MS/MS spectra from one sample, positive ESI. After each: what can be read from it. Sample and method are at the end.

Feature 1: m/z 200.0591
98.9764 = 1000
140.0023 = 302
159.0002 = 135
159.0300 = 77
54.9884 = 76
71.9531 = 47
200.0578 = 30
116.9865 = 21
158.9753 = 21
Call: Likely calcium adduct ion: CaC7H14NO3+. tR 114 s.

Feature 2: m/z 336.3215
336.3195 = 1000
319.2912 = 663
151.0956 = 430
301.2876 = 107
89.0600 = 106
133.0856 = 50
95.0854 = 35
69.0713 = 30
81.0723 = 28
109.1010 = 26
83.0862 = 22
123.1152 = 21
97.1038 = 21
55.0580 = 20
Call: Small ions: 95.0854 C7H11+, 89.0600 C4H9O2+. No formula scored well. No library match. tR 114 s.

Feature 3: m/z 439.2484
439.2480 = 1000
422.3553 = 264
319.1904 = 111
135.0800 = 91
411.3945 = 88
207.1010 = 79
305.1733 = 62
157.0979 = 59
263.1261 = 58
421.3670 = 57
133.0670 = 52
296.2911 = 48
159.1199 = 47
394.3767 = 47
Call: No formula scored well. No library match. tR 115 s.

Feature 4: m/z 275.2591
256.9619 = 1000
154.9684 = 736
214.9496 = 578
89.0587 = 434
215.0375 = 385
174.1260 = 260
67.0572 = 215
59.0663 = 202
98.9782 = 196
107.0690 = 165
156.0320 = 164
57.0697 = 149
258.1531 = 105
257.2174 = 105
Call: Small ions: 57.0697 C4H9+. No formula scored well. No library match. tR 117 s.

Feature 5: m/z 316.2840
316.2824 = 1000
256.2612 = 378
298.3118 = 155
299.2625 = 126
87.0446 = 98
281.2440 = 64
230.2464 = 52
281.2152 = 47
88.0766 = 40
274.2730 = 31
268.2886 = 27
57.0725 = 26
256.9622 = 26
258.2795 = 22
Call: Ion formula probably C18H38NO3+. Another ion of the same compound would help confirm this. tR 117 s.

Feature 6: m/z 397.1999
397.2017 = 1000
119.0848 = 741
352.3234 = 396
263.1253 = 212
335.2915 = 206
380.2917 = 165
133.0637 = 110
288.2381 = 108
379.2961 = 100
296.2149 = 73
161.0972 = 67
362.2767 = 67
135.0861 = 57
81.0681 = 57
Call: Ion formula probably C24H29O5+. This scan alone may not settle the call. tR 124 s.

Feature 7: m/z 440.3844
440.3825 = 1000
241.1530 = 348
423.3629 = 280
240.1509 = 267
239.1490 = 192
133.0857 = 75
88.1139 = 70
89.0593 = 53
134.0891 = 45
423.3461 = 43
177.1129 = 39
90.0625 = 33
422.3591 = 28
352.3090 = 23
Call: Ion formula probably C23H52NO6+. What was isolated is the M+2 isotope of that ion. tR 125 s.

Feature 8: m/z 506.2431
489.2175 = 1000 C23H39O7P2+ (NH3 lost)
377.0913 = 910 C15H23O7P2+
433.1533 = 654 C19H31O7P2+ (C4H11N lost)
321.0291 = 285 C11H15O7P2+
506.2443 = 280 C23H42NO7P2+ precursor
147.0210 = 65 C5H8O3P+
335.1745 = 37
Call: Ion C23H42NO7P2+, likely [M+NH4]+ of C23H38O7P2; structure open. tR 125 s.
Ranked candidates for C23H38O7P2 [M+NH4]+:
  18% CC(C)(C)c1cc(C(C)(C)C)c(OP2OCC3(CO2)COP(=O)(O)OC3)c(C(C)(C)C)c1 (in silico)
  82% other

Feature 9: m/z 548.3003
531.2724 = 1000 C33H39O6+ (NH3 lost)
119.0858 = 470 C9H11+
548.2982 = 297 C33H42NO6+ precursor
397.2009 = 206 C24H29O5+
263.1277 = 186 C15H19O4+
133.0646 = 122 C9H9O+
411.1795 = 119 C24H27O6+
307.1164 = 78 C16H19O6+
235.1478 = 37
243.1010 = 26
135.0792 = 21
Call: Ion C33H42NO6+, likely [M+NH4]+ of C33H38O6; structure open. tR 125 s.

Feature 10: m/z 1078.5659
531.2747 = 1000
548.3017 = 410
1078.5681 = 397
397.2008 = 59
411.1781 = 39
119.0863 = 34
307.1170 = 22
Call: Ion formula probably C66H80NO12+. Another ion of the same compound would help confirm this. Some main peaks are unassigned, so the spectrum may be mixed. tR 127 s.

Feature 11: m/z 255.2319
255.2324 = 1000 C16H31O2+ precursor
237.2218 = 761 C16H29O+ (H2O lost)
219.2112 = 526 C16H27+ (2 H2O lost)
121.1021 = 238
69.0702 = 232 C5H9+
199.1640 = 181
135.1134 = 175
123.1205 = 149
157.1233 = 148
153.1250 = 144
167.1427 = 126 C11H19O+ (C5H12O lost)
139.1096 = 126
55.0572 = 115
97.0984 = 111
Call: Ion C16H31O2+, likely [M+H]+ of C16H30O2; structure open. Class: Lactones. tR 127 s.

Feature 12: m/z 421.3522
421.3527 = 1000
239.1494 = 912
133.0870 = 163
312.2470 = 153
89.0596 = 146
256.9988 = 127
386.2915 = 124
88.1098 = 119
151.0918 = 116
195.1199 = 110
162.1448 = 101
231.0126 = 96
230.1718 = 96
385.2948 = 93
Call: Composition C23H49O6+; not identified further. Another ion of the same compound would help confirm this. tR 127 s.

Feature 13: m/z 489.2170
377.0899 = 1000 C15H23O7P2+
489.2153 = 813 C23H39O7P2+ precursor
433.1509 = 525 C19H31O7P2+ (C4H8 lost)
321.0268 = 346 C11H15O7P2+
147.0184 = 99
175.0143 = 25
241.0632 = 25
375.8971 = 23
Call: Ion formula probably C23H39O7P2+. Another ion of the same compound would help confirm this. tR 128 s.

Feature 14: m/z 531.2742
531.2739 = 1000 C33H39O6+ precursor
119.0854 = 462 C9H11+
397.2016 = 100 C24H29O5+
133.0642 = 91 C9H9O+
411.1809 = 75 C24H27O6+
263.1261 = 51 C15H19O4+
307.1182 = 45 C16H19O6+
235.1476 = 33 C18H19+
243.1007 = 15
261.1113 = 12
237.1622 = 12
410.2863 = 12
122.0716 = 11
135.0805 = 11
Call: Ion formula probably C33H39O6+. Another ion of the same compound would help confirm this. tR 128 s.

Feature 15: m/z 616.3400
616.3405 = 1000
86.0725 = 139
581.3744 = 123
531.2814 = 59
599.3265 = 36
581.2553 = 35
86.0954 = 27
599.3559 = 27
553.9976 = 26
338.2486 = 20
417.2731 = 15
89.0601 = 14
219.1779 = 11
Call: Small ions: 89.0601 C4H9O2+, 86.0954 C5H12N+. No formula scored well. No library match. tR 129 s.

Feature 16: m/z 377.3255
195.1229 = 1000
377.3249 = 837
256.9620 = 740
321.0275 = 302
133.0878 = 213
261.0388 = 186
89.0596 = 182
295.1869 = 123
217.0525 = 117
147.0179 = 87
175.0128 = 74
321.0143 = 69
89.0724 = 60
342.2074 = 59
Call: Ion C21H45O5+, likely [M+H]+ of C21H44O5; structure open. tR 130 s.

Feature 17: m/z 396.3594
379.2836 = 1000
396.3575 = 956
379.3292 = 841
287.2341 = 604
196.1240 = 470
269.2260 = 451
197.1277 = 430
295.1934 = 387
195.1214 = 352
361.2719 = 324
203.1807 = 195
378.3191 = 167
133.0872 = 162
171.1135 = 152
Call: No formula scored well. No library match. tR 130 s.

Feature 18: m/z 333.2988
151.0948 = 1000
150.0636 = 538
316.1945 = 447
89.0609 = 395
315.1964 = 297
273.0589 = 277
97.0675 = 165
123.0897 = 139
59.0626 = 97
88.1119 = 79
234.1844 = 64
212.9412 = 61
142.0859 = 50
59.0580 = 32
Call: Composition C19H41O4+; not identified further. This scan alone may not settle the call. tR 132 s.

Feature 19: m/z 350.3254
151.0962 = 1000 C6H15O4+
333.2987 = 500 C19H41O4+ (NH3 lost)
350.3258 = 460 C19H44NO4+ precursor
89.0605 = 209
133.0856 = 72
Call: [M+NH4]+ of C19H40O4; a weak lead is 2-[2-(2-tridecoxyethoxy)ethoxy]ethanol, CCCCCCCCCCCCCOCCOCCOCCO or something close to it. Class: Organooxygen compounds. tR 132 s.
Ranked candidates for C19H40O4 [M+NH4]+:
  51% 2-[2-(2-tridecoxyethoxy)ethoxy]ethanol, CCCCCCCCCCCCCOCCOCCOCCO
  49% other

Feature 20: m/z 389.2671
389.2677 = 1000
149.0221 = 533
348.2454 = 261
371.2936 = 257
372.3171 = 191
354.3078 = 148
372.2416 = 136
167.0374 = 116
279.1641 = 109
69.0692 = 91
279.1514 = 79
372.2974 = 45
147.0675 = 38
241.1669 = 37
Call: Composition C24H37O4+; not identified further. This scan alone may not settle the call. tR 133 s.

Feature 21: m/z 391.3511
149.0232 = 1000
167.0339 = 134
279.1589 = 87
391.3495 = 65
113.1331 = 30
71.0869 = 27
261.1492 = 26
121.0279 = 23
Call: Ion formula probably C21H47N2O4+. Another ion of the same compound would help confirm this. tR 133 s.

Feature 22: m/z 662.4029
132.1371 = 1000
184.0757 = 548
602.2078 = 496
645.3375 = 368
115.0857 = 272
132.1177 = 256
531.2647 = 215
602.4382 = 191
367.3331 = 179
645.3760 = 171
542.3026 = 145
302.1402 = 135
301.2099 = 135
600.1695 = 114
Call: Precursor loses NH3 to 645.3760. Small ions: 132.1371 C7H18NO+, 115.0857 C5H11N2O+. No formula scored well. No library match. tR 134 s.

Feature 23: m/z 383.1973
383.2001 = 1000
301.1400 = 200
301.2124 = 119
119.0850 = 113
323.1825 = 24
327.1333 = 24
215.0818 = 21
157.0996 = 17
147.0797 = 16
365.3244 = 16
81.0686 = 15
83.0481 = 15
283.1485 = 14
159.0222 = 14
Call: Precursor loses C4H8 to 327.1333. Small ions: 119.0850 C9H11+. No formula scored well. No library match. tR 135 s.

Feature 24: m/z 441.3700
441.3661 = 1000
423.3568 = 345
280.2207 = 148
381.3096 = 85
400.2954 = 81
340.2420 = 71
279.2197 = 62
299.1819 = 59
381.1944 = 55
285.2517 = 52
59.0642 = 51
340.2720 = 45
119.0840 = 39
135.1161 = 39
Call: Small ions: 135.1161 C10H15+. No formula scored well. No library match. tR 136 s.

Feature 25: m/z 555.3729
555.3711 = 1000 C32H51N4O2S+ precursor
434.3081 = 243 C26H44NO2S+
122.0704 = 179 C6H8N3+
473.3044 = 23
126.0371 = 15 C6H8NS+
553.6092 = 11
421.2140 = 11
301.1457 = 10
287.2603 = 9
421.1909 = 7
538.2172 = 6
Call: Ion formula probably C32H51N4O2S+. Class: Diazines. tR 142 s.
Ranked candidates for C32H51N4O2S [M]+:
  11% CCCCCC=CCC=CCCCCCCCCCC(=O)OCCc1sc[n+](Cc2cnc(C)nc2N)c1C (in silico)
  4% CCCCCC=CCC=CCCCCCCCCCC(=O)Nc1nc(C)ncc1C[n+]1csc(CCO)c1C (in silico)
  85% other

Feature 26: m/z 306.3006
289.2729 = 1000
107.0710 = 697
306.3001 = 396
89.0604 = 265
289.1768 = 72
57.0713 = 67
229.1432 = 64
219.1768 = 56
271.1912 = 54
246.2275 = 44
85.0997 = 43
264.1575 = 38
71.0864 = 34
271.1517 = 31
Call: Precursor loses NH3 to 289.2729. Small ions: 107.0710 C4H11O3+, 89.0604 C4H9O2+. No formula scored well. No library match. tR 143 s.

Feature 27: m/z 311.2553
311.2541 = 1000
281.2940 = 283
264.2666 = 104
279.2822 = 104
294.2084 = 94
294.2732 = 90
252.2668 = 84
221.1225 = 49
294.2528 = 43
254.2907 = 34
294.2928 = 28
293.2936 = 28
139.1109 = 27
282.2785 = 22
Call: Composition C17H36NaO3+; not identified further. Another ion of the same compound would help confirm this. tR 143 s.

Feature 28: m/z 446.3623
446.3638 = 1000 C28H48NO3+ precursor
411.3242 = 979 C28H43O2+ (H2O + NH3 lost)
383.3312 = 583 C27H43O+ (CH5NO2 lost)
365.3261 = 196
345.2041 = 166
429.3173 = 125
345.2240 = 89
339.1957 = 69
429.3385 = 66
203.1775 = 61
191.1849 = 48
133.1010 = 46 C10H13+
205.1963 = 46
405.3141 = 43
Call: Ion formula probably C28H48NO3+. This scan alone may not settle the call. tR 144 s.

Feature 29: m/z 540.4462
540.4475 = 1000 C28H62NO8+ precursor
327.2014 = 448 C14H31O8+
523.4178 = 117 C28H59O8+ (NH3 lost)
133.0857 = 93
177.1105 = 51
89.0599 = 45
221.1374 = 15
239.1494 = 14
283.1708 = 13
Call: Ion C28H62NO8+, likely [M+NH4]+ of C28H58O8; structure open. tR 144 s.
Ranked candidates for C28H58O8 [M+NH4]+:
  26% CCCCCCCCCCCCCCOCCOCCOCCOCCOCCOCCOCCO
  6% CCCCCCCCCCCCC(C)OCCOCCOCCOCCOCCOCCOCCO (in silico)
  68% other

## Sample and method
Source: Homo sapiens
Study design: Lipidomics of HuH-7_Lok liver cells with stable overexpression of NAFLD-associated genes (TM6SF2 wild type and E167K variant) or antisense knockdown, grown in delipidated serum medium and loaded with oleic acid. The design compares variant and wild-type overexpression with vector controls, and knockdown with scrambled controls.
Sample metadata: method: positive mode QTOF; treatment: BSA-oleic acid; strain: HuH-7_Lok; time: 24 hours; dose: 200 uM; medium: delipidated serum DMEM; genotype: LOC antisense knockdown; material: cells
Title: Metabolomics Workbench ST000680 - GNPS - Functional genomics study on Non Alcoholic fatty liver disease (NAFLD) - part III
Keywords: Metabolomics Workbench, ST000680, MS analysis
